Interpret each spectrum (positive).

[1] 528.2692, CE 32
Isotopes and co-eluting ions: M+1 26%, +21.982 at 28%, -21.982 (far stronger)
{"peak_list": [[86.0963, 4], [110.0712, 6, "C5H8N3+"], [355.1883, 6, "C20H28NaO4+ (loss of C6H11N3O3)"], [373.1985, 100], [483.2520, 5], [528.2681, 94, "C26H39N3NaO7+ (precursor)"]]}
Interpretation: Ion formula probably C26H39N3NaO7+. Estimated probability 0.66. Observed at 440 s.
Candidates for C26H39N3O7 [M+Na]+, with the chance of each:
- 0.28 CCCCCC(O)C=CC1C(CC=CCCCC(=O)O)C(=O)CC1(O)n1cnc(CC(N)C(=O)O)c1
- 0.72 none of these

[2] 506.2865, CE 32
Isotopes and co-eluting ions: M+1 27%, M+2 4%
{"peak_list": [[81.0700, 5, "C6H9+"], [110.0715, 34, "C5H8N3+"], [119.0855, 4, "C9H11+"], [136.0870, 7, "C7H10N3+"], [156.0770, 28, "C6H10N3O2+"], [182.0922, 4, "C8H12N3O2+"], [442.2700, 25, "C25H36N3O4+ (loss of CH2O2 + H2O)"], [470.2665, 3], [488.2758, 100, "C26H38N3O6+ (loss of H2O)"], [506.2869, 97, "C26H40N3O7+ (precursor)"]]}
Interpretation: C26H40N3O7+; most likely C26H39N3O7 as [M+H]+. No structure assigned. Estimated probability 0.80. Observed at 440 s.

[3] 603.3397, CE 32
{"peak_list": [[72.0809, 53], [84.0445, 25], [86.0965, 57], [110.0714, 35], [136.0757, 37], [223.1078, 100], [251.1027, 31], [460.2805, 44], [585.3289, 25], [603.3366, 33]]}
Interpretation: Low-mass fragments fit 136.0757 C8H10NO+, 110.0714 C5H8N3+, 86.0965 C5H12N+, 84.0445 C4H6NO+, 72.0809 C4H10N+. Tentative formulas, best first: C31H47N4O8+ 0.15. The spectrum may be mixed. Observed at 440 s.

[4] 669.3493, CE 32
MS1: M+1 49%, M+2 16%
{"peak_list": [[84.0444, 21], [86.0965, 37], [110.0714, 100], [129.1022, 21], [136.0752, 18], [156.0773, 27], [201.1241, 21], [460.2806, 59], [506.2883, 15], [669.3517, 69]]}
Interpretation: Low-mass fragments fit 129.1022 C6H13N2O+, 110.0714 C5H8N3+, 86.0965 C5H12N+, 84.0444 C4H6NO+. Tentative formulas, best first: C35H49N4O9+ 0.25. Observed at 441 s.

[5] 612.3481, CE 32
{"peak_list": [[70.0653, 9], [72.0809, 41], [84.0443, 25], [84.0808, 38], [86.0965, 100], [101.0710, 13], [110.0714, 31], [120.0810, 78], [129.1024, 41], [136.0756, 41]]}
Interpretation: Low-mass fragments fit 136.0756 C8H10NO+, 129.1024 C6H13N2O+, 120.0810 C8H10N+, 110.0714 C5H8N3+, 101.0710 C4H9N2O+, 86.0965 C5H12N+, 84.0808 C5H10N+, 84.0443 C4H6NO+, 72.0809 C4H10N+, 70.0653 C4H8N+. Tentative formulas, best first: C30H50N3O10+ 0.09. The spectrum may be mixed. Observed at 441 s.

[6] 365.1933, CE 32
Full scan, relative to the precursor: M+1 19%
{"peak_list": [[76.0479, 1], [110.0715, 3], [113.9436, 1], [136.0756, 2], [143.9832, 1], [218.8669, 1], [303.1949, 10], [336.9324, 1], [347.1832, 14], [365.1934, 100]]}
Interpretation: Mass differences fit H2O to 347.1832. Low-mass fragments fit 136.0756 C8H10NO+, 110.0715 C5H8N3+. Observed at 442 s.

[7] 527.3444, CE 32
{"peak_list": [[84.0445, 39, "C4H6NO+"], [86.0966, 42, "C5H12N+"], [110.0718, 37, "C5H8N3+"], [120.0817, 23, "C8H10N+"], [129.1025, 18, "C6H13N2O+"], [136.0758, 24, "C8H10NO+"], [158.0925, 18, "C6H12N3O2+"], [201.1235, 21, "C9H17N2O3+"], [509.3333, 21, "C26H45N4O6+ (loss of H2O)"], [527.3462, 100, "C26H47N4O7+ (precursor)"]]}
Interpretation: Ion formula probably C26H47N4O7+. Estimated probability 0.56. The spectrum may be mixed. Observed at 444 s.

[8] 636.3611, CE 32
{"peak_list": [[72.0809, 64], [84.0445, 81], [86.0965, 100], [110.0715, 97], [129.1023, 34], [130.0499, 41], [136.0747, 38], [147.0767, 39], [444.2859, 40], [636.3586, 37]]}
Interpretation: Tentative formulas, best first: C34H51N3NaO7+ 0.61. The first would be C34H51N3O7 as [M+Na]+. Assuming C34H51N3NaO7+: peaks explained: 444.2859 C25H38N3O4+, 147.0767 C5H11N2O3+, 130.0499 C5H8NO3+, 129.1023 C6H13N2O+, 110.0715 C5H8N3+, 86.0965 C5H12N+, 84.0445 C4H6NO+, 72.0809 C4H10N+. The spectrum may be mixed. Observed at 447 s.

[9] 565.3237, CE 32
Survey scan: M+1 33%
{"peak_list": [[110.0714, 42, "C5H8N3+"], [136.0873, 10, "C7H10N3+"], [213.0981, 10, "C8H13N4O3+"], [426.2740, 5, "C25H36N3O3+ (loss of C3H9NO5)"], [427.2603, 8, "C25H35N2O4+ (loss of C3H10N2O4)"], [444.2856, 63, "C25H38N3O4+ (loss of C3H7NO4)"], [462.2955, 15, "C25H40N3O5+ (loss of C3H5NO3)"], [529.3032, 6, "C28H41N4O6+ (loss of 2 H2O)"], [547.3130, 54, "C28H43N4O7+ (loss of H2O)"], [565.3237, 100, "C28H45N4O8+ (precursor)"]]}
Interpretation: Ion formula probably C28H45N4O8+. Estimated probability 0.63. Observed at 448 s.

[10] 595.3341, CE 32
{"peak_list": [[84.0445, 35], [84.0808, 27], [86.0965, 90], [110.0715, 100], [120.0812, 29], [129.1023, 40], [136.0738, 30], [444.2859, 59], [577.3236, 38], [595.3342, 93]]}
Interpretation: Mass differences fit H2O to 577.3236. Tentative formulas, best first: C29H47N4O9+ 0.78. The first would be C29H46N4O9 as [M+H]+. Assuming C29H47N4O9+: main product ions: 577.3236 C29H45N4O8+, 444.2859 C25H38N3O4+, 129.1023 C6H13N2O+, 120.0812 C8H10N+, 110.0715 C5H8N3+, 86.0965 C5H12N+, 84.0808 C5H10N+, 84.0445 C4H6NO+. The spectrum may be mixed. Observed at 448 s.

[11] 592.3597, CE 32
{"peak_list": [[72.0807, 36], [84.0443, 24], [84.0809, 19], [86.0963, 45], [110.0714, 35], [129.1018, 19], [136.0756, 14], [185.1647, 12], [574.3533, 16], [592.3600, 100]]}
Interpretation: Tentative formulas, best first: C31H50N3O8+ 0.83. Assuming C31H50N3O8+: main product ions: 185.1647 C10H21N2O+, 136.0756 C8H10NO+, 129.1018 C6H13N2O+, 110.0714 C5H8N3+, 86.0963 C5H12N+, 84.0809 C5H10N+, 84.0443 C4H6NO+, 72.0807 C4H10N+. The spectrum may be mixed. Observed at 450 s.

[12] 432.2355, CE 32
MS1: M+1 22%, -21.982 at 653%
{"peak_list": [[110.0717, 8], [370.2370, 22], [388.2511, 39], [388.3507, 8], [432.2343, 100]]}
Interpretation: Ion formula probably C22H35NNaO6+. Observed at 452 s.

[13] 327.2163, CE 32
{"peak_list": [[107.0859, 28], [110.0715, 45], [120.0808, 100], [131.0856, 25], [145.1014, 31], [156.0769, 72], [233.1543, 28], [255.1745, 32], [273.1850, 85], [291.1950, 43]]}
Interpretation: Mass differences fit 2 H2O to 291.1950, 3 H2O to 273.1850. Low-mass fragments fit 145.1014 C11H13+, 120.0808 C8H10N+, 110.0715 C5H8N3+, 107.0859 C8H11+. The spectrum may be mixed. Observed at 452 s.

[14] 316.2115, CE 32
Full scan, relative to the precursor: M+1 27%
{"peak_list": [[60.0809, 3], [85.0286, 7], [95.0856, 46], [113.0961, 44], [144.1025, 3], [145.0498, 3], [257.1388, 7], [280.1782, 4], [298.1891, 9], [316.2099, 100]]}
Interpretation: Mass differences fit C3H9N to 257.1388. Tentative formulas, best first: C16H30NO5+ 0.87. The first would be C16H29NO5 as [M+H]+. Assuming C16H30NO5+: fragment formulas: 257.1388 C13H21O5+, 145.0498 C6H9O4+, 144.1025 C7H14NO2+, 113.0961 C7H13O+, 95.0856 C7H11+, 85.0286 C4H5O2+, 60.0809 C3H10N+. Observed at 452 s.

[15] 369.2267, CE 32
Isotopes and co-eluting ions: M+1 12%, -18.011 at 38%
{"peak_list": [[79.0543, 32, "C6H7+"], [115.0763, 31, "C6H11O2+"], [131.0858, 29, "C10H11+"], [169.1014, 35, "C13H13+"], [187.1129, 29, "C13H15O+ (loss of C7H18O5)"], [219.1370, 30], [297.1854, 59, "C20H25O2+ (loss of H8O4)"], [315.1957, 53, "C20H27O3+ (loss of 3 H2O)"], [333.2069, 100, "C20H29O4+ (loss of 2 H2O)"], [351.2054, 81]]}
Interpretation: C20H33O6+; most likely C20H32O6 as [M+H]+. No structure assigned. Estimated probability 0.74. Observed at 452 s.

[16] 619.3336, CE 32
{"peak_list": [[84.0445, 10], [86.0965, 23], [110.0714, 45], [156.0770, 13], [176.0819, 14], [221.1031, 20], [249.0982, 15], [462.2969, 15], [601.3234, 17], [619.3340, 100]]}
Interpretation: Mass differences fit H2O to 601.3234. Tentative formulas, best first: C31H47N4O9+ 0.64. The first would be C31H46N4O9 as [M+H]+. Assuming C31H47N4O9+: fragment formulas: 601.3234 C31H45N4O8+, 462.2969 C25H40N3O5+, 249.0982 C11H13N4O3+, 176.0819 C9H10N3O+, 156.0770 C6H10N3O2+, 110.0714 C5H8N3+, 86.0965 C5H12N+, 84.0445 C4H6NO+. The spectrum may be mixed. Observed at 453 s.

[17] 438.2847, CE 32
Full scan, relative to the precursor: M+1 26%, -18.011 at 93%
{"peak_list": [[70.0653, 7, "C4H8N+"], [81.0700, 6, "C6H9+"], [84.0812, 5, "C5H10N+"], [110.0717, 6], [129.1024, 3], [304.1920, 3, "C18H26NO3+ (loss of C6H14O3)"], [355.2278, 5, "C23H31O3+ (loss of CH9NO3)"], [402.2684, 6], [420.2726, 10], [438.2855, 100, "C24H40NO6+ (precursor)"]]}
Interpretation: Ion formula probably C24H40NO6+. Estimated probability 0.84. Observed at 454 s.

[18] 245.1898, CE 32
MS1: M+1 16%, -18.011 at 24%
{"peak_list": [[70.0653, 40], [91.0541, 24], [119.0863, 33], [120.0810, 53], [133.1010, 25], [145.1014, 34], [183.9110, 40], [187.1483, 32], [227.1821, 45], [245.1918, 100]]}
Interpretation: Low-mass fragments fit 145.1014 C11H13+, 133.1010 C10H13+, 91.0541 C7H7+. Observed at 454 s.

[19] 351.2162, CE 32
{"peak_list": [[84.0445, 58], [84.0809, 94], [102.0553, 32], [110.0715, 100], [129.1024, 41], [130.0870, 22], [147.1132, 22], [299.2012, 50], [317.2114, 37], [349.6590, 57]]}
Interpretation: Low-mass fragments fit 147.1132 C6H15N2O2+, 129.1024 C6H13N2O+, 110.0715 C5H8N3+, 102.0553 C4H8NO2+, 84.0809 C5H10N+, 84.0445 C4H6NO+. The spectrum may be mixed. Observed at 454 s.

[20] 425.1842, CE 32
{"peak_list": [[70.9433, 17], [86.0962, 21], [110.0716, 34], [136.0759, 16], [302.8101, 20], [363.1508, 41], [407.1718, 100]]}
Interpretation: Low-mass fragments fit 136.0759 C8H10NO+, 110.0716 C5H8N3+, 86.0962 C5H12N+. Observed at 455 s.

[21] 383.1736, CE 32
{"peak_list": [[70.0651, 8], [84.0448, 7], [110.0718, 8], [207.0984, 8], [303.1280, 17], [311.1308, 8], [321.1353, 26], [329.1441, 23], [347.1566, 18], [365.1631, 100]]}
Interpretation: Mass differences fit H2O to 365.1631. Low-mass fragments fit 84.0448 C4H6NO+, 70.0651 C4H8N+. Observed at 455 s.

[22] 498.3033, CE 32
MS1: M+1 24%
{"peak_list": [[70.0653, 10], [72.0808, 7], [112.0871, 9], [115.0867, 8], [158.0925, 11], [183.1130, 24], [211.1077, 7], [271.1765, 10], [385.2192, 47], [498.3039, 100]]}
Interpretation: Low-mass fragments fit 158.0925 C6H12N3O2+, 115.0867 C5H11N2O+, 112.0871 C5H10N3+, 72.0808 C4H10N+, 70.0653 C4H8N+. Observed at 455 s.

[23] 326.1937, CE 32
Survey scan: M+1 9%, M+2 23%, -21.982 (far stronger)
{"peak_list": [[267.1200, 100, "C12H20NaO5+ (loss of C3H9N)"], [267.1804, 9], [302.7665, 5], [326.1932, 11, "C15H29NNaO5+ (precursor)"]]}
Interpretation: Ion formula probably C15H29NNaO5+. Estimated probability 0.83. Observed at 458 s.

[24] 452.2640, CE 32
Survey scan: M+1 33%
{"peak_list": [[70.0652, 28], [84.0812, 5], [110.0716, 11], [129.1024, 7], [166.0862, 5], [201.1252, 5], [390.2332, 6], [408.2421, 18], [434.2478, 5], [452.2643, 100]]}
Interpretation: Ion formula probably C24H38NO7+. This scan alone may not settle the call. Observed at 459 s.

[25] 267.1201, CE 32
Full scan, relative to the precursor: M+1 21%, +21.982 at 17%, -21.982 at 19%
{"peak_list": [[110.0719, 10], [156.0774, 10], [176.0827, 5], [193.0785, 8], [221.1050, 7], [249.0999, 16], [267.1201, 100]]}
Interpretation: Ion formula probably C12H20NaO5+. This ion alone may not settle the call. Observed at 459 s.

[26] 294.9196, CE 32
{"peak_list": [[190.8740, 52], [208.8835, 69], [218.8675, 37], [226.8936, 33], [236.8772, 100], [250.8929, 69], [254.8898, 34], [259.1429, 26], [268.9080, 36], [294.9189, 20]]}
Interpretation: Reads as inorganic or metal-containing ion. Estimated probability 0.80. Observed at 459 s.

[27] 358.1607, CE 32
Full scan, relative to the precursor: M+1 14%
{"peak_list": [[84.0445, 11, "C4H6NO+"], [86.0965, 71, "C5H12N+"], [88.0393, 9, "C3H6NO2+"], [102.0550, 19, "C4H8NO2+"], [157.0611, 7, "C6H9N2O3+"], [172.0597, 6, "C7H10NO4+ (loss of C8H14N2O3)"], [181.0609, 30, "C8H9N2O3+ (loss of C7H15NO4)"], [199.0715, 15, "C8H11N2O4+ (loss of C7H13NO3)"], [217.0820, 100, "C8H13N2O5+ (loss of C7H11NO2)"], [245.0768, 85, "C9H13N2O6+ (loss of C6H11NO)"]]}
Interpretation: Ion formula probably C15H24N3O7+. Estimated probability 0.83. Observed at 461 s.

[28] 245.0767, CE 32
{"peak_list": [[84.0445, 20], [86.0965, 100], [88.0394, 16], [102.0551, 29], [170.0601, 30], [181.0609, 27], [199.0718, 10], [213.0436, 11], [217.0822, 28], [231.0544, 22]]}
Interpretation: Ion formula probably C9H13N2O6+. The call may need more than this one scan. The spectrum may be mixed. Observed at 462 s.

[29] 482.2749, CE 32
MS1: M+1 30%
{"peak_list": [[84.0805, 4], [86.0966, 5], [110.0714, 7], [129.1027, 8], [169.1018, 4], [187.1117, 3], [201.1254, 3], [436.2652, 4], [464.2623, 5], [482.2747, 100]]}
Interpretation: Ion formula C25H40NO8+; adduct and structure open. This scan alone may not settle the call. Observed at 462 s.

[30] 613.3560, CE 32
{"peak_list": [[84.0445, 17, "C4H6NO+"], [84.0809, 41, "C5H10N+"], [86.0965, 42, "C5H12N+"], [102.0551, 17, "C4H8NO2+"], [110.0715, 22, "C5H8N3+"], [120.0810, 13, "C8H10N+"], [129.1024, 100, "C6H13N2O+"], [136.0758, 11, "C8H10NO+"], [240.1344, 22, "C11H18N3O3+"], [613.3562, 31, "C28H49N6O9+ (precursor)"]]}
Interpretation: Ion formula probably C28H49N6O9+. Estimated probability 0.78. The spectrum may be mixed. Observed at 462 s.

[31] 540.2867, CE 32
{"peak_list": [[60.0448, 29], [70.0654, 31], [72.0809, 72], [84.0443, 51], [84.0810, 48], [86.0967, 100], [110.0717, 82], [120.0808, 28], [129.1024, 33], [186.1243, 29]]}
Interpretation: Low-mass fragments fit 129.1024 C6H13N2O+, 120.0808 C8H10N+, 110.0717 C5H8N3+, 86.0967 C5H12N+, 84.0810 C5H10N+, 84.0443 C4H6NO+, 72.0809 C4H10N+, 70.0654 C4H8N+, 60.0448 C2H6NO+. The spectrum may be mixed. Observed at 462 s.

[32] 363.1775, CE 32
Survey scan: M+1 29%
{"peak_list": [[110.0711, 3], [302.8184, 3], [345.1674, 5, "C18H26NaO5+ (loss of H2O)"], [363.1773, 100, "C18H28NaO6+ (precursor)"]]}
Interpretation: Ion formula probably C18H28NaO6+. This scan alone may not settle the call. Estimated probability 0.69. Observed at 463 s.

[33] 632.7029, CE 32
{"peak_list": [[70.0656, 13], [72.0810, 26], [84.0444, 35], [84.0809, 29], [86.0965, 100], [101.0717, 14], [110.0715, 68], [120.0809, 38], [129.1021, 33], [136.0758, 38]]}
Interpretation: Low-mass fragments fit 136.0758 C8H10NO+, 129.1021 C6H13N2O+, 120.0809 C8H10N+, 110.0715 C5H8N3+, 86.0965 C5H12N+, 84.0809 C5H10N+, 84.0444 C4H6NO+, 72.0810 C4H10N+, 70.0656 C4H8N+. The spectrum may be mixed. Observed at 465 s.

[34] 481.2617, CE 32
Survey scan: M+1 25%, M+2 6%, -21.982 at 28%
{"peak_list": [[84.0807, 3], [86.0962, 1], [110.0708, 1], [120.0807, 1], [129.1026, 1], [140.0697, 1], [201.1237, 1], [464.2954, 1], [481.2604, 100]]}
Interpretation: Low-mass fragments fit 129.1026 C6H13N2O+, 120.0807 C8H10N+, 110.0708 C5H8N3+, 86.0962 C5H12N+, 84.0807 C5H10N+. Observed at 468 s.

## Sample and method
Species: Homo sapiens
Instrument: Thermo Q Exactive HF-X Orbitrap
Study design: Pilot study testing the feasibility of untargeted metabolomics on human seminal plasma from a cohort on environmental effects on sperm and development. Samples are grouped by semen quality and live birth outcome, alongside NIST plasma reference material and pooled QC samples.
Run details: material: seminal plasma; clinical group: normal semen quality; birth outcome: Live birth; seminal quality: NSQ
Dataset: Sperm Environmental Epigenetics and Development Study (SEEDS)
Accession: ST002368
